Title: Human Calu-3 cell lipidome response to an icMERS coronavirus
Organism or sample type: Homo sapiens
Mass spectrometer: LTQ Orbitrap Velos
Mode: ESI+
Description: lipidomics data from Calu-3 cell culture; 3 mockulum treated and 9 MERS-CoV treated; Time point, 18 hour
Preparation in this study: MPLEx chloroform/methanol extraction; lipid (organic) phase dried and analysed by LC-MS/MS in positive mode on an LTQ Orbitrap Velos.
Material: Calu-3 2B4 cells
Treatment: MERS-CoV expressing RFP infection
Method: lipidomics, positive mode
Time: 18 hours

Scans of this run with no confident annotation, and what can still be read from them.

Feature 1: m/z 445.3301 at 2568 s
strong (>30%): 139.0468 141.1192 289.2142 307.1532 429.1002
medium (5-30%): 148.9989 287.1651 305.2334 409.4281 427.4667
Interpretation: Tentative composition C28H45O4+. This scan alone may not settle the call. Some main peaks are unassigned, so the spectrum may be mixed.

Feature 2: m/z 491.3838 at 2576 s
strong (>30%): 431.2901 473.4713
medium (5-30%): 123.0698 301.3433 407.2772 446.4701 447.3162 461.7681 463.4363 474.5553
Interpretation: Tentative composition C29H51N2O4+. This scan alone may not settle the call.

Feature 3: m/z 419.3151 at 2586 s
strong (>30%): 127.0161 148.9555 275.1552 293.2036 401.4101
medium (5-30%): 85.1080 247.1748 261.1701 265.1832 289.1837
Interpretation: The ion is C26H43O4+. This scan alone may not settle the call. Some main peaks are unassigned, so the spectrum may be mixed.

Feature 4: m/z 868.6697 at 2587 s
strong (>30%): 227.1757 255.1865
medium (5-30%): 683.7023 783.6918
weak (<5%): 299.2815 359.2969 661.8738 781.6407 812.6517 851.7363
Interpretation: The ion is C46H94NO13+. This scan alone may not settle the call. Some main peaks are unassigned, so the spectrum may be mixed.

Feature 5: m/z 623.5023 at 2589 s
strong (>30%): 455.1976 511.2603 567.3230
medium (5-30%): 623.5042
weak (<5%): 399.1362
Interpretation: The ion is C41H67O4+. This scan alone may not settle the call. Some main peaks are unassigned, so the spectrum may be mixed.

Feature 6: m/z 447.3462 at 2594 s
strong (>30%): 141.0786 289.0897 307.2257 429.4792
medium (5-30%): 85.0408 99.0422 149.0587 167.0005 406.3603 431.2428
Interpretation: Tentative composition C28H47O4+. Some main peaks are unassigned, so the spectrum may be mixed.

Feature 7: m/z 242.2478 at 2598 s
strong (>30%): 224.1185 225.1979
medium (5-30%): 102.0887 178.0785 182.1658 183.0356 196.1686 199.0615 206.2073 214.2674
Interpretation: Tentative composition C15H32NO+. This scan alone may not settle the call.

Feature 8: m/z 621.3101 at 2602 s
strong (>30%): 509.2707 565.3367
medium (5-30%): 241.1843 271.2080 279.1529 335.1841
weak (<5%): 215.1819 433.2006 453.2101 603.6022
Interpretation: The ion is C33H51O7P2+. This scan alone may not settle the call. Some main peaks are unassigned, so the spectrum may be mixed.

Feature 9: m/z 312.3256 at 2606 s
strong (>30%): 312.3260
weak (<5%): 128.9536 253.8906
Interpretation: Tentative composition C20H42NO+. This scan alone may not settle the call.

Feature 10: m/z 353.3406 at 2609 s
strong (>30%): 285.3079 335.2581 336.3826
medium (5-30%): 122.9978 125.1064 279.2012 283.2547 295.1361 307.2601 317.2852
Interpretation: Tentative composition C23H45O2+. This scan alone may not settle the call. Some main peaks are unassigned, so the spectrum may be mixed.

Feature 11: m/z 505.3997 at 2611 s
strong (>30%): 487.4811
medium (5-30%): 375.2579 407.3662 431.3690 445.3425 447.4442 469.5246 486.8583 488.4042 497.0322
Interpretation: Tentative composition C30H53N2O4+. This scan alone may not settle the call.

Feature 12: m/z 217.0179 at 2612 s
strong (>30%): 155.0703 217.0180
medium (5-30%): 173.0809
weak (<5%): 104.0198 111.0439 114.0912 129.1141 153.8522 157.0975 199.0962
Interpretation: By mass alone: 111.0439 C6H7O2+. No formula scored well. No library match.

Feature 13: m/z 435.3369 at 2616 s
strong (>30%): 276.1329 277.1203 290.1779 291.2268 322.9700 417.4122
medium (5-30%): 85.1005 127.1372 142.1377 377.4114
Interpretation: By mass alone: 85.1005 C6H13+. No formula scored well. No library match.

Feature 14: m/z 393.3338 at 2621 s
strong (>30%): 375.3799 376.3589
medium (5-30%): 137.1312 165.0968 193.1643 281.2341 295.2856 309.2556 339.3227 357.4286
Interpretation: Tentative composition C25H45O3+. This scan alone may not settle the call.

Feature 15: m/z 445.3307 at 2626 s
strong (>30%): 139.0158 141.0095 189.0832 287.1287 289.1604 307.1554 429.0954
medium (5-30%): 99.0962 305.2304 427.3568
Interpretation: Tentative composition C28H45O4+. This scan alone may not settle the call. Some main peaks are unassigned, so the spectrum may be mixed.

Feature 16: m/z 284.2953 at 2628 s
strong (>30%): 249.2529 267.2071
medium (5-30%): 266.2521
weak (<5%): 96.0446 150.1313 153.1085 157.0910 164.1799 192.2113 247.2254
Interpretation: Tentative composition C18H38NO+. This scan alone may not settle the call. Some main peaks are unassigned, so the spectrum may be mixed.

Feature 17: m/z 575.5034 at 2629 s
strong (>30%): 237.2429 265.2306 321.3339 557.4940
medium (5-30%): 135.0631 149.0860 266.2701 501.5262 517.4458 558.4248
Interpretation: Tentative composition C37H67O4+.

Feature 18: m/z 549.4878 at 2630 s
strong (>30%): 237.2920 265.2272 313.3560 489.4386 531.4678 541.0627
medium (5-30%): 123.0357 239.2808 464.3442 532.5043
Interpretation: The ion is C35H65O4+. This scan alone may not settle the call.

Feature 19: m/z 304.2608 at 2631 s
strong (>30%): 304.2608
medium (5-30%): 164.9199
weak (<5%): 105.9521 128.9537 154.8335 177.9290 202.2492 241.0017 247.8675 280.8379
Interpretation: The ion is C18H35NNaO+. Another ion of the same compound would help confirm this.

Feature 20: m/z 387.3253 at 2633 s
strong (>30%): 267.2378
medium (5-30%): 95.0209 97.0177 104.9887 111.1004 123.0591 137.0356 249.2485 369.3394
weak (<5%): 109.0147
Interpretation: The ion is C26H43O2+. This scan alone may not settle the call. Some main peaks are unassigned, so the spectrum may be mixed.

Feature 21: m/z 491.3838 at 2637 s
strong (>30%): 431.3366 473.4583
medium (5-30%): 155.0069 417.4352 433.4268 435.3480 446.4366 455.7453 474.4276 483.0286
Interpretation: Tentative composition C29H51N2O4+. This scan alone may not settle the call.

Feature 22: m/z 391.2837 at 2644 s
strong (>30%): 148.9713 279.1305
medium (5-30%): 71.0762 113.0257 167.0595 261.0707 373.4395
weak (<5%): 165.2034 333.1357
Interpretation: Tentative composition C24H39O4+. This scan alone may not settle the call. Some main peaks are unassigned, so the spectrum may be mixed.

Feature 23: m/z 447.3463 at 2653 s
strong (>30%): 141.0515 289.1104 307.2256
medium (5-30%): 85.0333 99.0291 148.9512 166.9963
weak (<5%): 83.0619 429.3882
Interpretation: Ion C28H47O4+, likely [M+H]+ of C28H46O4; structure open. Some main peaks are unassigned, so the spectrum may be mixed.

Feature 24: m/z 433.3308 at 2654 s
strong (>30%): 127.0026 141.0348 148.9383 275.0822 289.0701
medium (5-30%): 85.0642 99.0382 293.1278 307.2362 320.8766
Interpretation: Tentative composition C27H45O4+. This scan alone may not settle the call. Some main peaks are unassigned, so the spectrum may be mixed.

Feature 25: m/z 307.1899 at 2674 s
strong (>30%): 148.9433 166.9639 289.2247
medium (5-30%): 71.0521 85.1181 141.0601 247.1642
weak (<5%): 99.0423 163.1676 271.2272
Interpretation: The ion is C18H27O4+. This scan alone may not settle the call. Some main peaks are unassigned, so the spectrum may be mixed.

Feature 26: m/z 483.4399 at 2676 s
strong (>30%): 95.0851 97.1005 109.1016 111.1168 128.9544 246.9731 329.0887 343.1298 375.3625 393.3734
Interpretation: Tentative composition C30H59O4+.
Annotated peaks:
- 393.3734 C26H49O2+ (loss of C4H10O2)
- 111.1168 C8H15+
- 109.1016 C8H13+
- 97.1005 C7H13+
- 95.0851 C7H11+

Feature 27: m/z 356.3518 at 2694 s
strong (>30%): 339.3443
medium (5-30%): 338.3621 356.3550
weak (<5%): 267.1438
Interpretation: Tentative composition C22H46NO2+. Some main peaks are unassigned, so the spectrum may be mixed.

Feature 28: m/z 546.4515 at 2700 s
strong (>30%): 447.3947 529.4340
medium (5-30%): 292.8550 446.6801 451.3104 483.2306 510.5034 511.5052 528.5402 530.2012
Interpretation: Tentative composition C34H60NO4+.

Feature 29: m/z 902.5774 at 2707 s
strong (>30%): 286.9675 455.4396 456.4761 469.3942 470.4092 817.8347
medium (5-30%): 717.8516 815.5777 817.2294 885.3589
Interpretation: Tentative composition C47H85NO13P+. Another ion of the same compound would help confirm this.

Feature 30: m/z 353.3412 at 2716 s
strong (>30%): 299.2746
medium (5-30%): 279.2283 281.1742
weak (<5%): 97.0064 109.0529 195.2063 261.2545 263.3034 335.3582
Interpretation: Tentative composition C23H45O2+. This scan alone may not settle the call. Some main peaks are unassigned, so the spectrum may be mixed.

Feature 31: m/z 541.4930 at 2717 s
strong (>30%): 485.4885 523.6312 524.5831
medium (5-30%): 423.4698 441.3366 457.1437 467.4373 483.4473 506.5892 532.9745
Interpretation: Tentative composition C32H65N2O4+. This scan alone may not settle the call.

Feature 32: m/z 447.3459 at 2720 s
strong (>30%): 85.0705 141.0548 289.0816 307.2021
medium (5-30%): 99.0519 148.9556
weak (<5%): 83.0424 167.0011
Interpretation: Tentative composition C28H47O4+. This scan alone may not settle the call. Some main peaks are unassigned, so the spectrum may be mixed.

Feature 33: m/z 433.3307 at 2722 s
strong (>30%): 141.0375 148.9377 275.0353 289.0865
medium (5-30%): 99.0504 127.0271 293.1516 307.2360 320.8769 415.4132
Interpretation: Tentative composition C27H45O4+. This scan alone may not settle the call. Some main peaks are unassigned, so the spectrum may be mixed.

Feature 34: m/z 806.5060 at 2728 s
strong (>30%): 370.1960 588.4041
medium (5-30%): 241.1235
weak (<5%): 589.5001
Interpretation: Ion C48H69N3NaO6+, likely [M+Na]+ of C48H69N3O6; structure open. Class: Benzene and substituted derivatives. This scan alone may not settle the call. Estimated probability 0.75.
Chance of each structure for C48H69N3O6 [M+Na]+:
- Irganox 3114, CC(C)(C)c1cc(Cn2c(=O)n(Cc3cc(C(C)(C)C)c(O)c(C(C)(C)C)c3)c(=O)n(Cc3cc(C(C)(C)C)c(O)c(C(C)(C)C)c3)c2=O)cc(C(C)(C)C)c1O, p=0.30
- other, p=0.70
